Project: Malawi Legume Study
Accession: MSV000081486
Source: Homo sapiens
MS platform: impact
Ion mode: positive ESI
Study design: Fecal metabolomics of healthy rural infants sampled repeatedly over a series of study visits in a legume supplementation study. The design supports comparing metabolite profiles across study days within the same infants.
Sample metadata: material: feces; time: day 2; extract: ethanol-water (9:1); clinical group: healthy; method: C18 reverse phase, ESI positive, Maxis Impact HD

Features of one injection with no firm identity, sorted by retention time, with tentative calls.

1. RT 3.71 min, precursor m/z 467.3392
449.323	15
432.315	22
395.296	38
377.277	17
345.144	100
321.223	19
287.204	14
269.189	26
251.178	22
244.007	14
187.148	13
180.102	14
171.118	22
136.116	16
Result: Tentative composition C27H47O6+. A better scan would help confirm this. Some main peaks are unassigned, so the spectrum may be mixed.

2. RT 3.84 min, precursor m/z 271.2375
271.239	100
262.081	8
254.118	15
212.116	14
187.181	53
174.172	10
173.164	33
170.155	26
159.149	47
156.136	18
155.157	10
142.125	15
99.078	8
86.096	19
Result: Fragments with one fitting formula: 174.172 C7H20N5+, 170.155 C10H20NO+, 86.096 C5H12N+. Formula candidates: C15H31N2O2+ (39% of fragment height). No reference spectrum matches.

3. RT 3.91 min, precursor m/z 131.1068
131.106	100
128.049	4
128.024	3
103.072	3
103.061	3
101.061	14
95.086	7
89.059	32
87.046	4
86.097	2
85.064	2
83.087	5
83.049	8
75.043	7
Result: Likely formula C7H14O2 ([M+H]+, ion C7H15O2+). A better scan would help confirm this.
Peak assignments: 131.106 = precursor; 95.086 = C7H11+; 85.064 = C5H9O+; 83.049 = C5H7O+; 75.043 = C3H7O2+
Ranked candidates for C7H14O2 [M+H]+: pentyl acetate, CCCCCOC(C)=O 0.21; Methyl hexanoate, CCCCCC(=O)OC 0.12; Heptanoate, CCCCCCC(=O)O 0.08; Propyl isobutyrate, CCCOC(=O)C(C)C 0.03; propyl butanoate, CCCOC(=O)CCC 0.03; not listed 0.53

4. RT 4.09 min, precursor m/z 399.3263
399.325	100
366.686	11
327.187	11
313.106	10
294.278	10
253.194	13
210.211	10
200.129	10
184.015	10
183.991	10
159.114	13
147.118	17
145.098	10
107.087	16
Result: Tentative composition C27H43O2+. A better scan would help confirm this.

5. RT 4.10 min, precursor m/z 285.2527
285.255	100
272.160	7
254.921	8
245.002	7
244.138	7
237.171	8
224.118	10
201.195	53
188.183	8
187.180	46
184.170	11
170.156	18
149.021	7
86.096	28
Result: Likely formula C16H32N2O2 ([M+H]+, ion C16H33N2O2+). A better scan would help confirm this.
Peak assignments: 285.255 = precursor; 201.195 = C11H25N2O+; 187.180 = C10H23N2O+; 184.170 = C11H22NO+; 86.096 = C5H12N+

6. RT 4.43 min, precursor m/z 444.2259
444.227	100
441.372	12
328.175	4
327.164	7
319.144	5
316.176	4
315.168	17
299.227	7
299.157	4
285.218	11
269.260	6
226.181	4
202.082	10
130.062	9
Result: Ion formula C25H31N3NaO3+; adduct and structure open. This ion alone may not settle the call.

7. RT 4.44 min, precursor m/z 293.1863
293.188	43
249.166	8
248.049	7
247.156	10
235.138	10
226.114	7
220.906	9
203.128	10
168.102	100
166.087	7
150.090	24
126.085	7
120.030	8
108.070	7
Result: Likely formula C16H24N2O3 ([M+H]+, ion C16H25N2O3+).
Peak assignments: 293.188 = precursor; 247.156 = C15H21NO2+•; 168.102 = C9H14NO2+; 166.087 = C9H12NO2+

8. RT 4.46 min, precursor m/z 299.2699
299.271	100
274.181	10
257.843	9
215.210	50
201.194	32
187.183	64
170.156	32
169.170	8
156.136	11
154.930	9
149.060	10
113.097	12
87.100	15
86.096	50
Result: Tentative composition C17H35N2O2+.

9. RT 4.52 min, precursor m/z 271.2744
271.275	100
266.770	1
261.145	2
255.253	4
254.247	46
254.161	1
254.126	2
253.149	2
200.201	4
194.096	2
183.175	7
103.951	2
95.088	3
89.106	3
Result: [M+H]+ of C16H34N2O; a weak lead is putrescine-C12:0, CCCCCCCCCCCC(=O)NCCCCN or something close to it. A better scan would help confirm this.
Peak assignments: 271.275 = precursor; 254.247 = C16H32NO+; 200.201 = C12H26NO+; 183.175 = C12H23O+

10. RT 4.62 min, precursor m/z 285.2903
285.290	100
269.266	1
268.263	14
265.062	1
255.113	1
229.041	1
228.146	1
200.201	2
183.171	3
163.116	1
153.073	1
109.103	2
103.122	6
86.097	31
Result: Likely formula C17H36N2O ([M+H]+, ion C17H37N2O+). A better scan would help confirm this.
Peak assignments: 285.290 = precursor; 268.263 = C17H34NO+; 200.201 = C12H26NO+; 86.097 = C5H12N+

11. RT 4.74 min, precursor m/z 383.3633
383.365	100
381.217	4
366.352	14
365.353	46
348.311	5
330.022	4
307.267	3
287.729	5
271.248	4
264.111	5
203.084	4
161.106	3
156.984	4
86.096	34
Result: Tentative composition C23H47N2O2+.
Peak assignments: 383.365 = precursor; 365.353 = C23H45N2O+; 86.096 = C5H12N+
Ranked candidates for C23H46N2O2 [M+H]+: N-[3-(dimethylamino)propyl]-12-hydroxyoctadec-9-enamide, CCCCCCC(O)CC=CCCCCCCCC(=O)NCCCN(C)C 0.14; not listed 0.86

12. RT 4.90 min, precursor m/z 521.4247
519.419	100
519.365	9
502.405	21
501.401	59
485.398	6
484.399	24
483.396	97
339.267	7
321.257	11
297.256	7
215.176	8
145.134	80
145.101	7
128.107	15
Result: Fragments with one fitting formula: 145.101 C11H13+, 128.107 C7H14NO+. No confident formula. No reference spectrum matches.

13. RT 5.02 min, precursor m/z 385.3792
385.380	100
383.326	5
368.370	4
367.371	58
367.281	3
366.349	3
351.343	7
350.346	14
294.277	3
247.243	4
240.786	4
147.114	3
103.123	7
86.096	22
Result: Likely formula C23H48N2O2 ([M+H]+, ion C23H49N2O2+).

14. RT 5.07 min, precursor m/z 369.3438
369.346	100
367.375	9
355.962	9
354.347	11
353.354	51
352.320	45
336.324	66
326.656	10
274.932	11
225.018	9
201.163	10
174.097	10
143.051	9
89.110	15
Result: No confident formula. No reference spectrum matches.

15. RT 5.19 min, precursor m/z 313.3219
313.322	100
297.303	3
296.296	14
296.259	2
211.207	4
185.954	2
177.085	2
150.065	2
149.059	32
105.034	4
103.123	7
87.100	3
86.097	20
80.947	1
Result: Mass differences fit NH3 to 296.296. Fragments with one fitting formula: 103.123 C5H15N2+, 86.097 C5H12N+. No confident formula. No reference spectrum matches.

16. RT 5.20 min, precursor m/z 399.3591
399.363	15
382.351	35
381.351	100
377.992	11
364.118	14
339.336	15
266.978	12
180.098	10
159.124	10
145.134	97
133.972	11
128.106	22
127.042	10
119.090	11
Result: Tentative composition C23H47N2O3+.

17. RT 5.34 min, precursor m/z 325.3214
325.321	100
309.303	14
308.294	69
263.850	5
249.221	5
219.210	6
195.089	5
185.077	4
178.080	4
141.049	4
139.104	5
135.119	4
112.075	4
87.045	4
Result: Likely formula C20H40N2O ([M+H]+, ion C20H41N2O+).
Peak assignments: 325.321 = precursor; 308.294 = C20H38NO+; 112.075 = C6H10NO+

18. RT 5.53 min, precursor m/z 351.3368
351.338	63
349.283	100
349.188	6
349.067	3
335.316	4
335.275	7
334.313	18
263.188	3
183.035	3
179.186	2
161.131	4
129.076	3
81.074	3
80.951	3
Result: Tentative composition C22H43N2O+. A better scan would help confirm this.

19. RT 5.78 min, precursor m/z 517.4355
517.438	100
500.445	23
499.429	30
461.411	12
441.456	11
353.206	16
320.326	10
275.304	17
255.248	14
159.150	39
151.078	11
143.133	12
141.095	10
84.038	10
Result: Fragments with one fitting formula: 159.150 C8H19N2O+. No confident formula. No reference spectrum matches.

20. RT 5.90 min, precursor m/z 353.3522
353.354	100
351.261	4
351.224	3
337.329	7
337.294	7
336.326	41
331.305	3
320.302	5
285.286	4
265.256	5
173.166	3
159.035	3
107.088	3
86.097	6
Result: Likely the lipid FA 18:1 amide of putrescine (C22H44N2O, [M+H]+).
Peak assignments: 353.354 = precursor; 336.326 = C22H42NO+; 173.166 = C9H21N2O+; 86.097 = C5H12N+

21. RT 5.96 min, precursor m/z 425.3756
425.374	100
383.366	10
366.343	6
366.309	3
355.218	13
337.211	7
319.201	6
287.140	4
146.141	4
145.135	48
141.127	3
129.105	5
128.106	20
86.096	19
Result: Mass differences fit C2H2O to 383.366. Fragments with one fitting formula: 145.135 C7H17N2O+, 86.096 C5H12N+. No confident formula. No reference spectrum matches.

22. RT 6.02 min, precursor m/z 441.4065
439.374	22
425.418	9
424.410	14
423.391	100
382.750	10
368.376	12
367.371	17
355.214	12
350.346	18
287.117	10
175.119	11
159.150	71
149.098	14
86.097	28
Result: Tentative composition C26H53N2O3+.

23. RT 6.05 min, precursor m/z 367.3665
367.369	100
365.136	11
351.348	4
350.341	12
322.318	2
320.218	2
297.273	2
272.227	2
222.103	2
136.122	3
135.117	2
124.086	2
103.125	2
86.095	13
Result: Tentative composition C23H47N2O+. A better scan would help confirm this.

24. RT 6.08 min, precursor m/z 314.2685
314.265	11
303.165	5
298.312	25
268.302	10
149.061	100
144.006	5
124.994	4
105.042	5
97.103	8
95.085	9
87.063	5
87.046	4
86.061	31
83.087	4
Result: Ion formula C18H36NO3+; adduct and structure open. A better scan would help confirm this.

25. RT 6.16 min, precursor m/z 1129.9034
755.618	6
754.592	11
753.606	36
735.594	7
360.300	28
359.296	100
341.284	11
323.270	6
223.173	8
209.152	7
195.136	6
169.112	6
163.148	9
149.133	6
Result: Fragments with one fitting formula: 163.148 C12H19+, 149.133 C11H17+. No confident formula. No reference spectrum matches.

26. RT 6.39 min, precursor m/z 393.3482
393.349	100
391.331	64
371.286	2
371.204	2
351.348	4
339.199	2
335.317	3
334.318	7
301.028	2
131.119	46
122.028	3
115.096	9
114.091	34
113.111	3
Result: Tentative composition C24H45N2O2+.
Peak assignments: 393.349 = precursor; 131.119 = C6H15N2O+; 114.091 = C6H12NO+

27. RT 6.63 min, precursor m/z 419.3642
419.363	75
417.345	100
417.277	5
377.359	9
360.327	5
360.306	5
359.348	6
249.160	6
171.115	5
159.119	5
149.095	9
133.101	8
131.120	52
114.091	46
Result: Likely formula C26H46N2O2 ([M+H]+, ion C26H47N2O2+).

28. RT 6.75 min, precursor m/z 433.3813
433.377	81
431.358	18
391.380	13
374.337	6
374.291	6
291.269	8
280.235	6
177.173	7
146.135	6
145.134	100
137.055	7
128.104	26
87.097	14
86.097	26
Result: Fragments with one fitting formula: 145.134 C7H17N2O+, 86.097 C5H12N+. Formula candidates: C27H49N2O2+ (36% of fragment height). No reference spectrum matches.

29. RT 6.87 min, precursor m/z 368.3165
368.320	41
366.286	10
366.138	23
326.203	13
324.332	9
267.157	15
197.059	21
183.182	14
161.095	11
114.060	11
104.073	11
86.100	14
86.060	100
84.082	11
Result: Ion formula C22H42NO3+; adduct and structure open.
